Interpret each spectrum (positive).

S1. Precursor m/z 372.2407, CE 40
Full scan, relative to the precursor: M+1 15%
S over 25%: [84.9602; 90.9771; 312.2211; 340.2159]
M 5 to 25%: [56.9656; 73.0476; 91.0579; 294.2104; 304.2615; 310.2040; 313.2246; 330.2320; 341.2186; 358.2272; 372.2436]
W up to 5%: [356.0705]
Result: Neutral losses: CH4O to 340.2159, C2H2O to 330.2320, C2H4O2 to 312.2211. Eluted at 9.7 min.

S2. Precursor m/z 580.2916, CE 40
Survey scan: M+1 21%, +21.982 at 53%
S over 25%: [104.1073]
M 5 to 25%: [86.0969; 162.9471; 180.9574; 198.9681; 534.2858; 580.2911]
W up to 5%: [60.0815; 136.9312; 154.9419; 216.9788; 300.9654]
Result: Small ions: 104.1073 C5H14NO+, 86.0969 C5H12N+. Commonly read as 104.1073 (choline), though other structures fit. Eluted at 9.7 min.

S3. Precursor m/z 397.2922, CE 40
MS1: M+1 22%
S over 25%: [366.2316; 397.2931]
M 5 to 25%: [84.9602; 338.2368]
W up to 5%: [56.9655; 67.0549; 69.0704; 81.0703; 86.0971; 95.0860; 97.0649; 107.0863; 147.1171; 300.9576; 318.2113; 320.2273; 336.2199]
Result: Small ions: 97.0649 C6H9O+, 95.0860 C7H11+, 81.0703 C6H9+. Eluted at 9.7 min.

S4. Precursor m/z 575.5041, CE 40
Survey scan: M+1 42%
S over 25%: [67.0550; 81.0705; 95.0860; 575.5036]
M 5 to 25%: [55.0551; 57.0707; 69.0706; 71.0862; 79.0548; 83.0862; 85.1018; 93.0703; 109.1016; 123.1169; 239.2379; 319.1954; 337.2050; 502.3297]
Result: Small ions: 123.1169 C9H15+, 109.1016 C8H13+, 95.0860 C7H11+, 93.0703 C7H9+, 85.1018 C6H13+, 83.0862 C6H11+, 81.0705 C6H9+, 79.0548 C6H7+, 71.0862 C5H11+, 69.0706 C5H9+, 67.0550 C5H7+, 57.0707 C4H9+. Eluted at 9.8 min.

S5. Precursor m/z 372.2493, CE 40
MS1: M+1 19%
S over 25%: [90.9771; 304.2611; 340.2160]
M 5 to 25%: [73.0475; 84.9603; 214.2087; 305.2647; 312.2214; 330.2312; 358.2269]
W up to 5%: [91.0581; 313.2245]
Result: Ion formula probably C18H34N3O5+. This spectrum alone may not be enough to confirm it. Much of the strong signal is not assigned to this ion. Eluted at 9.8 min.

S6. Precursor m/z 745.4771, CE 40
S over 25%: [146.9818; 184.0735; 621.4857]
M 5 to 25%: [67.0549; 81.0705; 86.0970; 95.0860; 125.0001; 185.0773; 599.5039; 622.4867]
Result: Small ions: 95.0860 C7H11+, 86.0970 C5H12N+, 81.0705 C6H9+, 67.0549 C5H7+. The spectrum may be mixed. Eluted at 9.8 min.

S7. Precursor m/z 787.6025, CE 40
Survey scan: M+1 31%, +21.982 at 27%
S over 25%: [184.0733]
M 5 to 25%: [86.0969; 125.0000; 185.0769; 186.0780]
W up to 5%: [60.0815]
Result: Ion formula C44H85NO8P+; adduct and structure open. Class: Glycerophospholipids. The selected precursor is its M+1 isotope peak. Estimated probability 0.92. Eluted at 9.8 min.

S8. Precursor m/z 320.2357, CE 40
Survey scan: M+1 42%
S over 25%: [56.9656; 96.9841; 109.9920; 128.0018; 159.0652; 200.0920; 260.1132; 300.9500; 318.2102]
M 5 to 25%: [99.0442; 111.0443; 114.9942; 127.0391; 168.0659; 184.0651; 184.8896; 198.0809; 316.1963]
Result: Small ions: 111.0443 C6H7O2+, 99.0442 C5H7O2+. Eluted at 9.8 min.

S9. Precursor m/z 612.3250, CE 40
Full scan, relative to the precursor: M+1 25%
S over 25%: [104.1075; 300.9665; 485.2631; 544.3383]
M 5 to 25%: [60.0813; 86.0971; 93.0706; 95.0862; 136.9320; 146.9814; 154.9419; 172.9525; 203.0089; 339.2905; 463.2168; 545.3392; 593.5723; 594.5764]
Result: Small ions: 104.1075 C5H14NO+, 95.0862 C7H11+, 93.0706 C7H9+, 86.0971 C5H12N+, 60.0813 C3H10N+. Commonly read as 104.1075 (choline), 86.0971 (leucine or isoleucine immonium), though other structures fit. Eluted at 9.8 min.

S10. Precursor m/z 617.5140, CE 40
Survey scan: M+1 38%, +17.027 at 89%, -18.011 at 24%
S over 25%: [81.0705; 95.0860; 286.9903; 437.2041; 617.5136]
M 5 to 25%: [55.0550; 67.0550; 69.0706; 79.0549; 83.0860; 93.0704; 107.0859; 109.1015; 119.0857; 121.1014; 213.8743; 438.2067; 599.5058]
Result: Ion formula probably C39H69O5+. Estimated probability 0.70. Eluted at 9.8 min.
Peak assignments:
55.0550: C4H7+
67.0550: C5H7+
69.0706: C5H9+
79.0549: C6H7+
81.0705: C6H9+
83.0860: C6H11+
93.0704: C7H9+
95.0860: C7H11+
107.0859: C8H11+
109.1015: C8H13+
119.0857: C9H11+
121.1014: C9H13+
599.5058: C39H67O4+ (H2O lost)
617.5136: C39H69O5+ (precursor)

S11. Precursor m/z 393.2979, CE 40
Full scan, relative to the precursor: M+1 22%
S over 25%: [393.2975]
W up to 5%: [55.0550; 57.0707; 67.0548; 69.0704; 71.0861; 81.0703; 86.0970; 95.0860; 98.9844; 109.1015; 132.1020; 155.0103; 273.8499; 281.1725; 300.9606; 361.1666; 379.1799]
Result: Small ions: 132.1020 C6H14NO2+, 109.1015 C8H13+, 95.0860 C7H11+, 86.0970 C5H12N+, 81.0703 C6H9+, 71.0861 C5H11+, 69.0704 C5H9+, 67.0548 C5H7+, 55.0550 C4H7+. Commonly read as 86.0970 (leucine or isoleucine immonium), though other structures fit. Eluted at 9.8 min.

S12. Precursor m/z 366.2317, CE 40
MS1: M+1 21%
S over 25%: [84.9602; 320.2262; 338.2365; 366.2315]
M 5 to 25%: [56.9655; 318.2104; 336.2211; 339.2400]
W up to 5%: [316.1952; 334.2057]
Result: Neutral losses: CH2O to 336.2211, CH2O2 to 320.2262. Eluted at 9.8 min.

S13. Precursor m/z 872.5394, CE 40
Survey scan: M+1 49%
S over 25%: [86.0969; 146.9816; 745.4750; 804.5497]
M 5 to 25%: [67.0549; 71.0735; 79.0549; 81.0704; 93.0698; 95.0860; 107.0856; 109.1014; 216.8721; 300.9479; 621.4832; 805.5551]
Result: Small ions: 109.1014 C8H13+, 107.0856 C8H11+, 95.0860 C7H11+, 93.0698 C7H9+, 86.0969 C5H12N+, 81.0704 C6H9+, 79.0549 C6H7+, 67.0549 C5H7+. Commonly read as 86.0969 (leucine or isoleucine immonium), though other structures fit. Eluted at 9.8 min.

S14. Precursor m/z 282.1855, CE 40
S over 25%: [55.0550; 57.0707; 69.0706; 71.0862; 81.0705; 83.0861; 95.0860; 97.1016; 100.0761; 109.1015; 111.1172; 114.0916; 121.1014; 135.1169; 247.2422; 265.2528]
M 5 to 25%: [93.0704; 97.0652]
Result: Ion formula probably C19H24NO+. This spectrum alone may not be enough to confirm it. Estimated probability 0.63. The spectrum may be mixed. Eluted at 9.8 min.
Peak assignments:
55.0550: C4H7+
57.0707: C4H9+
69.0706: C5H9+
71.0862: C5H11+
81.0705: C6H9+
83.0861: C6H11+
93.0704: C7H9+
95.0860: C7H11+
97.0652: C6H9O+
97.1016: C7H13+
100.0761: C5H10NO+
109.1015: C8H13+
111.1172: C8H15+
114.0916: C6H12NO+
121.1014: C9H13+
135.1169: C10H15+

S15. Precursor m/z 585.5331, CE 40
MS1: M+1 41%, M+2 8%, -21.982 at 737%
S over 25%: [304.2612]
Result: Ion formula probably C36H70N2NaO2+. Estimated probability 0.89. Eluted at 9.8 min.
Peak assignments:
304.2612: C18H35NNaO+

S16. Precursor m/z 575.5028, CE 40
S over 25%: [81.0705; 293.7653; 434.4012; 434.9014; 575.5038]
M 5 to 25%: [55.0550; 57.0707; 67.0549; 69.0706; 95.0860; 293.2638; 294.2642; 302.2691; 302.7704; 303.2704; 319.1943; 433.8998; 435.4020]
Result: Ion formula probably C37H67O4+. This spectrum alone may not be enough to confirm it. Much of the strong signal is not assigned to this ion. The spectrum may be mixed. Eluted at 9.8 min.

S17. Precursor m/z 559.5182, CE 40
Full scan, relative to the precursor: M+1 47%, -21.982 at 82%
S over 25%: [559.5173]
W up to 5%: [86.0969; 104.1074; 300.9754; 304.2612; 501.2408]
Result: Ion C34H68N2NaO2+, likely [M+Na]+ of C34H68N2O2; structure open. Class: Fatty Acyls. This ion alone may not settle the call. Estimated probability 0.85. Eluted at 9.8 min.
Peak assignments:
86.0969: C5H12N+
104.1074: C5H14NO+
304.2612: C18H35NNaO+
559.5173: C34H68N2NaO2+ (precursor)

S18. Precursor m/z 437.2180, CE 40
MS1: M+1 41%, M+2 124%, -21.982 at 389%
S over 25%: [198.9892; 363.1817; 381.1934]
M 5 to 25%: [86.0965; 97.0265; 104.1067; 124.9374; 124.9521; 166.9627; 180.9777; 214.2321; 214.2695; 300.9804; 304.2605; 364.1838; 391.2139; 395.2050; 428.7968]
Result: Neutral losses: CH2O2 to 391.2139. Small ions: 104.1067 C5H14NO+, 86.0965 C5H12N+. Eluted at 9.8 min.

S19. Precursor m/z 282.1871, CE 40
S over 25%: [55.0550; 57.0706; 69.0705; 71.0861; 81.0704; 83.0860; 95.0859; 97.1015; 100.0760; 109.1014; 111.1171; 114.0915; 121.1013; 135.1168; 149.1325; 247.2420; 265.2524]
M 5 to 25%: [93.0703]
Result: Small ions: 149.1325 C11H17+, 135.1168 C10H15+, 121.1013 C9H13+, 114.0915 C6H12NO+, 111.1171 C8H15+, 109.1014 C8H13+, 100.0760 C5H10NO+, 97.1015 C7H13+, 95.0859 C7H11+, 93.0703 C7H9+, 83.0860 C6H11+, 81.0704 C6H9+, 71.0861 C5H11+, 69.0705 C5H9+, 57.0706 C4H9+, 55.0550 C4H7+. The spectrum may be mixed. Eluted at 9.9 min.

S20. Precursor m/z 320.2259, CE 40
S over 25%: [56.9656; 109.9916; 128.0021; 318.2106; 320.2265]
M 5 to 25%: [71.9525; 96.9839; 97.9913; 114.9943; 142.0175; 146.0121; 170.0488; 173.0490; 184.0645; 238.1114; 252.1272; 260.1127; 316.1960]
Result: Likely calcium adduct ion: CaC18H34NO+. Estimated probability 0.55. The spectrum may be mixed. Eluted at 9.9 min.

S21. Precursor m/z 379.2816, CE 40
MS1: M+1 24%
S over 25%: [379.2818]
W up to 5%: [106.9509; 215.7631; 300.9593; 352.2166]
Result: Ion formula C21H40NaO4+; adduct and structure open. This ion alone may not settle the call. Eluted at 9.9 min.

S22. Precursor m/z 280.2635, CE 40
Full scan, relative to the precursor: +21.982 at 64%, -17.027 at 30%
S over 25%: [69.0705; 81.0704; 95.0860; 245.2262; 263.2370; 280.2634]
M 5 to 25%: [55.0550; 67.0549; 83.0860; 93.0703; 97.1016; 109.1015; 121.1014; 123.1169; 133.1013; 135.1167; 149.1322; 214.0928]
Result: A weak lead: FA 18:2 amide, C18H33NO, [M+H]+. Estimated probability 0.50. Eluted at 9.9 min.
Peak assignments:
55.0550: C4H7+
67.0549: C5H7+
69.0705: C5H9+
81.0704: C6H9+
83.0860: C6H11+
93.0703: C7H9+
95.0860: C7H11+
97.1016: C7H13+
109.1015: C8H13+
121.1014: C9H13+
123.1169: C9H15+
133.1013: C10H13+
135.1167: C10H15+
149.1322: C11H17+
245.2262: C18H29+ (H2O + NH3 lost)
263.2370: C18H31O+ (NH3 lost)
280.2634: C18H34NO+ (precursor)

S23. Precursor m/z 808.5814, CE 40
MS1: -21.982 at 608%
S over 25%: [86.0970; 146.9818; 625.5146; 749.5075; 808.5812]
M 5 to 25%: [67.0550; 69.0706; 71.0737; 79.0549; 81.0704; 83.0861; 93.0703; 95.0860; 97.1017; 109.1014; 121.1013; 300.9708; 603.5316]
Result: Ion formula probably C44H84NNaO8P+. Class: Glycerophospholipids. Estimated probability 0.77. Eluted at 9.9 min.
Peak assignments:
67.0550: C5H7+
69.0706: C5H9+
79.0549: C6H7+
81.0704: C6H9+
83.0861: C6H11+
86.0970: C5H12N+
93.0703: C7H9+
95.0860: C7H11+
97.1017: C7H13+
109.1014: C8H13+
121.1013: C9H13+
146.9818: C2H5NaO4P+
603.5316: C37H72NaO4+
808.5812: C44H84NNaO8P+ (precursor)

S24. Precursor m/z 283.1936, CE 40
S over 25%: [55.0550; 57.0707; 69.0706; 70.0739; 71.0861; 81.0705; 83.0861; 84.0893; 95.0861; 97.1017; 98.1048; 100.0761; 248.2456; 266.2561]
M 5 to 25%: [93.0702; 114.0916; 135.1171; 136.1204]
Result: Small ions: 135.1171 C10H15+, 97.1017 C7H13+, 95.0861 C7H11+, 93.0702 C7H9+, 83.0861 C6H11+, 81.0705 C6H9+, 71.0861 C5H11+, 69.0706 C5H9+, 57.0707 C4H9+, 55.0550 C4H7+. The spectrum may be mixed. Eluted at 9.9 min.

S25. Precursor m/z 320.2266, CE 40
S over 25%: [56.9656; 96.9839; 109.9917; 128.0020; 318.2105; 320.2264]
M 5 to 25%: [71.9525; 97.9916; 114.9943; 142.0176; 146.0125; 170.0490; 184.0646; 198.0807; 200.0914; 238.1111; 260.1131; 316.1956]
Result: Likely calcium adduct ion: CaC18H34NO+. Estimated probability 0.55. The spectrum may be mixed. Eluted at 9.9 min.

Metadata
Sample origin: Triticum aestivum
Mass spectrometer: Thermo Q Exactive HF-X Orbitrap
This injection: extract: 80% methanol; strain: Zhoumai 22; method: positive polarity, C18; material: grain; chromatography: Reversed phase; Thermo Hypersil GOLD C18 (100 x 2.1mm, 1.9um); cultivar: ZM22
Title: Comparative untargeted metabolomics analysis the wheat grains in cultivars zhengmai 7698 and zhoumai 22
